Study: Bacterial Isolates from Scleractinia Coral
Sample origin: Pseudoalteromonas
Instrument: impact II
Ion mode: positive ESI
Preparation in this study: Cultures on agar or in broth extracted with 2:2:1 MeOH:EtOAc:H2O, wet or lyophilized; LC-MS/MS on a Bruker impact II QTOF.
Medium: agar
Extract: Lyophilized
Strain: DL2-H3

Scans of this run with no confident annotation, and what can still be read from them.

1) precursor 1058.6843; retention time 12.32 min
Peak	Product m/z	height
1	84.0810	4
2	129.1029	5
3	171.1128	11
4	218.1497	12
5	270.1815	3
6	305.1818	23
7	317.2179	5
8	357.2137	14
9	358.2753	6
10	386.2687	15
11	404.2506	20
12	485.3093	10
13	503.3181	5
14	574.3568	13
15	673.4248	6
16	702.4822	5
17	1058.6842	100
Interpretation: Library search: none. Formula: undetermined. Fragments with one fitting formula: 171.1128 C8H15N2O2+, 84.0810 C5H10N+.

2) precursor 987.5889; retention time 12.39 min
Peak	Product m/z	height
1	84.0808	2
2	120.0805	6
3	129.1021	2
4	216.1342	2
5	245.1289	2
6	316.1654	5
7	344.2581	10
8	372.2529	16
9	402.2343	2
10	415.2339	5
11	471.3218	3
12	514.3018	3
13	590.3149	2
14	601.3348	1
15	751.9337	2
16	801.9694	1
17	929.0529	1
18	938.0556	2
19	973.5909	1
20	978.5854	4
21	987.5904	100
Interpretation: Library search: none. Formula: undetermined. Fragments with one fitting formula: 129.1021 C6H13N2O+, 120.0805 C8H10N+, 84.0808 C5H10N+.

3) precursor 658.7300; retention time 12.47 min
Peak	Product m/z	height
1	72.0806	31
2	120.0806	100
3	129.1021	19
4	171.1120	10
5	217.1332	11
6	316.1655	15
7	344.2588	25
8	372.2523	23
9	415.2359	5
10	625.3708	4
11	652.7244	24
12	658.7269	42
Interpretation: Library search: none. Formula: undetermined. Fragments with one fitting formula: 129.1021 C6H13N2O+, 120.0806 C8H10N+, 72.0806 C4H10N+.

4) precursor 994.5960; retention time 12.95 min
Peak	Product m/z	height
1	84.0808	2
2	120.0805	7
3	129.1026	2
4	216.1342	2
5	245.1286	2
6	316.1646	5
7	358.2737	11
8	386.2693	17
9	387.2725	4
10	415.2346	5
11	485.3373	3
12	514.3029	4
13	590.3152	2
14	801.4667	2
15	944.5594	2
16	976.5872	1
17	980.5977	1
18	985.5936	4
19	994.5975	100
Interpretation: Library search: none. Formula: undetermined. Fragments with one fitting formula: 129.1026 C6H13N2O+, 120.0805 C8H10N+, 84.0808 C5H10N+.

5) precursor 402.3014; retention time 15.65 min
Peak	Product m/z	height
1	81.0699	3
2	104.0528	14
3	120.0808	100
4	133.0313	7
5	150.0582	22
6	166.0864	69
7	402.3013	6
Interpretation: Probably FA 16:1 amide of phenylalanine, C25H39NO3, as [M+H]+. Estimated probability 0.71.
Peak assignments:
m/z 402.3013 precursor
m/z 166.0864 C9H12NO2+
m/z 120.0808 C8H10N+

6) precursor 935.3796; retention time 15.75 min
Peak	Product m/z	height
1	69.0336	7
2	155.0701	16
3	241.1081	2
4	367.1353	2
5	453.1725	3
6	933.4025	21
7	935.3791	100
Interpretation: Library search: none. Formula: undetermined. Fragments with one fitting formula: 155.0701 C8H11O3+, 69.0336 C4H5O+.

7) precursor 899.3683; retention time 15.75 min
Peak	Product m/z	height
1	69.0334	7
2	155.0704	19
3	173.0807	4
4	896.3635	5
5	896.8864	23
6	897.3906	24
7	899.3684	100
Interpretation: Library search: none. Formula: undetermined. Fragments with one fitting formula: 155.0704 C8H11O3+, 69.0334 C4H5O+.

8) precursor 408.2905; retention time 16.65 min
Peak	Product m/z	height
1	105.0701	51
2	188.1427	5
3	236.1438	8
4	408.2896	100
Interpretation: C27H38NO2+; most likely C27H37NO2 as [M+H]+. No structure assigned. Estimated probability 0.73.
Peak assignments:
m/z 408.2896 precursor
m/z 236.1438 C17H18N+
m/z 188.1427 C13H18N+
m/z 105.0701 C8H9+

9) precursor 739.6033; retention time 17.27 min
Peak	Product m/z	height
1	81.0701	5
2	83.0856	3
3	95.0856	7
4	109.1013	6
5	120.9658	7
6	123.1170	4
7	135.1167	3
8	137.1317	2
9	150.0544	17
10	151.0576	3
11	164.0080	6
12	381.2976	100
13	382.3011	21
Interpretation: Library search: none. Formula: undetermined. Fragments with one fitting formula: 109.1013 C8H13+, 95.0856 C7H11+.

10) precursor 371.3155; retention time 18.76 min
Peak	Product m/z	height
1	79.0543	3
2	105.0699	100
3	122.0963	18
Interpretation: Tentatively Di(2-ethylhexyl) adipate, CCCCC(CC)COC(=O)CCCCC(=O)OCC(CC)CCCC (C22H42O4, [M+H]+). This scan alone may not settle the call. Estimated probability 0.66.
Peak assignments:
m/z 105.0699 C8H9+
Possible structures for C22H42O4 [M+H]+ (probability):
Di(2-ethylhexyl) adipate, CCCCC(CC)COC(=O)CCCCC(=O)OCC(CC)CCCC (66%)
bis(2,2,4-trimethylpentyl) hexanedioate, CC(C)CC(C)(C)COC(=O)CCCCC(=O)OCC(C)(C)CC(C)C (4%)
Dioctyl adipate, CCCCCCCCOC(=O)CCCCC(=O)OCCCCCCCC (3%)
something else (27%)

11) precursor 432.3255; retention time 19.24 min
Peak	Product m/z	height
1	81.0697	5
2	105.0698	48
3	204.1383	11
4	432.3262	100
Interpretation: Best ion formula, uncertain: C30H42NO+. Estimated probability 0.82.
Peak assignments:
m/z 432.3262 precursor
m/z 204.1383 C13H18NO+
m/z 105.0698 C8H9+
m/z 81.0697 C6H9+

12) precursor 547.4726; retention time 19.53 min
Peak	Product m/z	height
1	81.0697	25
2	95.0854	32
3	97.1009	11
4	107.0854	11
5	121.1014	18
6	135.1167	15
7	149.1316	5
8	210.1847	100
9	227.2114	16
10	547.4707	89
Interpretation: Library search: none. Tentative formulas, best first: C36H59N4+ 0.10. Fragments with one fitting formula: 135.1167 C10H15+, 121.1014 C9H13+, 107.0854 C8H11+, 97.1009 C7H13+, 95.0854 C7H11+, 81.0697 C6H9+.

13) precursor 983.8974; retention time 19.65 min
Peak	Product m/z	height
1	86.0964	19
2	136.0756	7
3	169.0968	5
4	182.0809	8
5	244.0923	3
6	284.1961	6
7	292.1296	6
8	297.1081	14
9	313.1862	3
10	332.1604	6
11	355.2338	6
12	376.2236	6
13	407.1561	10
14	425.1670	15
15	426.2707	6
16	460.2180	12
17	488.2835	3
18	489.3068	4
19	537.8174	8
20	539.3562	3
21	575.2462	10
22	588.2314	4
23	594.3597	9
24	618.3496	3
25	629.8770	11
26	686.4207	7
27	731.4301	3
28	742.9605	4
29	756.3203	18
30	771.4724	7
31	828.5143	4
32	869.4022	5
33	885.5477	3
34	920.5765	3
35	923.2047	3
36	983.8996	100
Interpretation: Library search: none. Formula: undetermined. Fragments with one fitting formula: 136.0756 C8H10NO+, 86.0964 C5H12N+.

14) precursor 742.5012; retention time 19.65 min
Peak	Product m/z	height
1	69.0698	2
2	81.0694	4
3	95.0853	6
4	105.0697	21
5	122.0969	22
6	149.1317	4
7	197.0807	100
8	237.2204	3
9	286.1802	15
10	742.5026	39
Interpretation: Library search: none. Tentative formulas, best first: C40H73NO9P+ 0.85. Top candidate: [M+H]+ of C40H72NO9P. Under C40H73NO9P+: assigned ions: 286.1802 C18H24NO2+, 197.0807 C10H13O4+, 149.1317 C11H17+, 122.0969 C8H12N+, 105.0697 C8H9+, 95.0853 C7H11+.

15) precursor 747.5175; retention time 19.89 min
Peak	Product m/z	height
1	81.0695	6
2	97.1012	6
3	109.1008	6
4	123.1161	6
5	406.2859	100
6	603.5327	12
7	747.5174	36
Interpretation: Best ion formula, uncertain: C40H76O10P+.
Peak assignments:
m/z 747.5174 precursor
m/z 603.5327 C39H71O4+
m/z 123.1161 C9H15+
m/z 109.1008 C8H13+
m/z 97.1012 C7H13+
m/z 81.0695 C6H9+

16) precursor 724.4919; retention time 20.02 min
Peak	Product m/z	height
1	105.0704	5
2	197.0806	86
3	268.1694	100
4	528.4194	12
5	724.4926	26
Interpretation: Best ion formula, uncertain: C40H71NO8P+. This scan alone may not settle the call. Estimated probability 0.72.
Peak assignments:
m/z 724.4926 precursor
m/z 268.1694 C18H22NO+
m/z 197.0806 C10H13O4+
m/z 105.0704 C8H9+
